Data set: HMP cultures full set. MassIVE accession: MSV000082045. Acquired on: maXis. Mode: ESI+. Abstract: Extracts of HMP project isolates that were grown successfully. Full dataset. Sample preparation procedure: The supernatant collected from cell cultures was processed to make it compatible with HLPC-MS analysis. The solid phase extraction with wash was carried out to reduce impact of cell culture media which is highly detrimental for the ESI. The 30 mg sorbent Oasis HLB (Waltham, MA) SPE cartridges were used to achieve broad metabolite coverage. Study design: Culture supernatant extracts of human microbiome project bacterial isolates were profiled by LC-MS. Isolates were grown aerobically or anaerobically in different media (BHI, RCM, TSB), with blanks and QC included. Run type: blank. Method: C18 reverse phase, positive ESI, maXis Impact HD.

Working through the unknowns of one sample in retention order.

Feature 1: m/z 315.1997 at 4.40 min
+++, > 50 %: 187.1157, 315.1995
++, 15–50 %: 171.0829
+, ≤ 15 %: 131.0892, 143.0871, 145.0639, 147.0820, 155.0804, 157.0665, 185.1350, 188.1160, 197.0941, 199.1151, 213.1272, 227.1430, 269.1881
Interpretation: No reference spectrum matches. Ranked ion formulas (unconfirmed): C17H31O3S+ (54% of fragment height).

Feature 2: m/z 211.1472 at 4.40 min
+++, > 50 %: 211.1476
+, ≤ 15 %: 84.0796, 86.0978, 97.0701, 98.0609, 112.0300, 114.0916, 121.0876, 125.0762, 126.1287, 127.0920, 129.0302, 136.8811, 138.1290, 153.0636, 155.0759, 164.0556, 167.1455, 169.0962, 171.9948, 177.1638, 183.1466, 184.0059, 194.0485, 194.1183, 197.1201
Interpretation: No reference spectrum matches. No formula scored well.

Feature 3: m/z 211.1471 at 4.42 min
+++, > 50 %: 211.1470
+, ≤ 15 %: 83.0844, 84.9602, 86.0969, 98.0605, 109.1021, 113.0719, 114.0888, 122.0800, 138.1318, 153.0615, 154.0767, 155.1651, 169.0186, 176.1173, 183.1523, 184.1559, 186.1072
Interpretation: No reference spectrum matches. No formula scored well. Mass differences fit CO to 183.1523. Small ions: 109.1021 C8H13+.

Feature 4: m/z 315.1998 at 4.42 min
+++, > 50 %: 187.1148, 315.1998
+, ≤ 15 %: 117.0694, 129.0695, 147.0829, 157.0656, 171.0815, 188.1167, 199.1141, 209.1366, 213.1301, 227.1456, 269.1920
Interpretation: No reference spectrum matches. Ranked ion formulas (unconfirmed): C17H31O3S+ (78% of fragment height). Mass differences fit CH2O2 to 269.1920.

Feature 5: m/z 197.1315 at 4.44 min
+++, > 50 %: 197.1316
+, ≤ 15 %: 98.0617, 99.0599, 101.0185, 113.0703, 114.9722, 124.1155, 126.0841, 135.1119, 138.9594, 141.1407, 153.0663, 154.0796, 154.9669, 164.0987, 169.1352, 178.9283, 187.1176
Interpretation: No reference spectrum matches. No formula scored well. Mass differences fit CO to 169.1352. Small ions: 135.1119 C5H15N2O2+.

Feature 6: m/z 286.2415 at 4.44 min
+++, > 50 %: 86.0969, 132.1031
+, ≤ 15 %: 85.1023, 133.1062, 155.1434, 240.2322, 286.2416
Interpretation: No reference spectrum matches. No formula scored well. Small ions: 86.0969 C5H12N+.

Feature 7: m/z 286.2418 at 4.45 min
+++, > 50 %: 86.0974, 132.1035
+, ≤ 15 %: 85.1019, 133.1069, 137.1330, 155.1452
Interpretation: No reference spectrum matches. No formula scored well. Small ions: 86.0974 C5H12N+, 85.1019 C6H13+.

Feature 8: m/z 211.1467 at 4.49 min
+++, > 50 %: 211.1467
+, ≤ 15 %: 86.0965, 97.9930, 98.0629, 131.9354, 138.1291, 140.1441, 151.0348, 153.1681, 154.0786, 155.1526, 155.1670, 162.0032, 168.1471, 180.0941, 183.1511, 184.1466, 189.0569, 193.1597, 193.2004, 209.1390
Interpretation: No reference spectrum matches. No formula scored well. Mass differences fit CO to 183.1511. Small ions: 140.1441 C9H18N+.

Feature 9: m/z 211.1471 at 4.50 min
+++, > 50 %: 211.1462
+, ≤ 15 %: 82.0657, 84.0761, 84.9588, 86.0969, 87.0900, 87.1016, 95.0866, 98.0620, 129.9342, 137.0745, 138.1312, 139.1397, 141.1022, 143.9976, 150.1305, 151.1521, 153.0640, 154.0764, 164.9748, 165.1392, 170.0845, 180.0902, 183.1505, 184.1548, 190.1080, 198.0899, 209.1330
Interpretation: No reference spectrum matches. No formula scored well.

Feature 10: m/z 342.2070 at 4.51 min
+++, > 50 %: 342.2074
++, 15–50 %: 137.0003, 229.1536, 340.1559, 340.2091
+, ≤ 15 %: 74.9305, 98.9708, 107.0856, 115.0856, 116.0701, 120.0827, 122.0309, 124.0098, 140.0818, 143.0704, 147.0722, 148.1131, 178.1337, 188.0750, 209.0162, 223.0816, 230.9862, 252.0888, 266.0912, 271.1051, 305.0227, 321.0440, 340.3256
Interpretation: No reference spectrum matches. No formula scored well. Small ions: 143.0704 C7H11O3+, 116.0701 C5H10NO2+, 115.0856 C5H11N2O+, 107.0856 C8H11+.

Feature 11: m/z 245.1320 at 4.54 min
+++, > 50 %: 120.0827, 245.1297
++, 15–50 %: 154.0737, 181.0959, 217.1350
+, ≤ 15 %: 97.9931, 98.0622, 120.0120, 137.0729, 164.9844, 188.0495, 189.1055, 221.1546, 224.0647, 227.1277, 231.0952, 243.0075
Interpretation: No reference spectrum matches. Ranked ion formulas (unconfirmed): C11H21N2O2S+ (60% of fragment height). If C11H21N2O2S+: fragment formulas: 217.1350 C10H21N2OS+, 189.1055 C8H17N2OS+, 181.0959 C9H13N2O2+, 137.0729 C4H13N2OS+, 120.0827 C5H14NS+, 120.0120 C3H6NO2S+.

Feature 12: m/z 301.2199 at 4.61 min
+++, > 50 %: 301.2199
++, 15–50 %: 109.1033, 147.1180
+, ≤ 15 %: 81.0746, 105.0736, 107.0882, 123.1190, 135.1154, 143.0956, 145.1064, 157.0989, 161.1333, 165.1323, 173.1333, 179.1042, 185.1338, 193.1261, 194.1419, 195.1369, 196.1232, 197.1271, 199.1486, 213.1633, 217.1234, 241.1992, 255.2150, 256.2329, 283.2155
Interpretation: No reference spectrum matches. No formula scored well. Mass differences fit CH2O2 to 255.2150, C2H4O2 to 241.1992.

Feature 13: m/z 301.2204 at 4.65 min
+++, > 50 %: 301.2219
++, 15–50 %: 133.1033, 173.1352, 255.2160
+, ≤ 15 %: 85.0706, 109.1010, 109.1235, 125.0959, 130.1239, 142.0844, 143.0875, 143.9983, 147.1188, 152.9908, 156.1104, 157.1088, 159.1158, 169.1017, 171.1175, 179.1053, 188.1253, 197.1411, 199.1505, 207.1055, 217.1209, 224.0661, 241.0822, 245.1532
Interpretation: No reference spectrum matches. No formula scored well. Small ions: 109.1010 C8H13+.

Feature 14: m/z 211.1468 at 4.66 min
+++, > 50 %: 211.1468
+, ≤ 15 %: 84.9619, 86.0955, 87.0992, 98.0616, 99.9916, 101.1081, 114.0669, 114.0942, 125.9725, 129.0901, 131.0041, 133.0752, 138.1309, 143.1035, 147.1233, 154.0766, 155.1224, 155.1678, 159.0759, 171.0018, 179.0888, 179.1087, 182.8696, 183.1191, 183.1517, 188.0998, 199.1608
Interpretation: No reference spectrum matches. No formula scored well. Mass differences fit CO to 183.1517. Small ions: 101.1081 C5H13N2+.

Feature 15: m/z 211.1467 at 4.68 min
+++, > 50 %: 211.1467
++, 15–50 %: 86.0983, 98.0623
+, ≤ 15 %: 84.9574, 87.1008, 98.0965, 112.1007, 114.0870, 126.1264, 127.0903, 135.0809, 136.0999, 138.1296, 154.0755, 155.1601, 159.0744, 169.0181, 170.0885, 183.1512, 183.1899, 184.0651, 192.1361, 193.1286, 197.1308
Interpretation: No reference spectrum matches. No formula scored well. Mass differences fit CO to 183.1512.
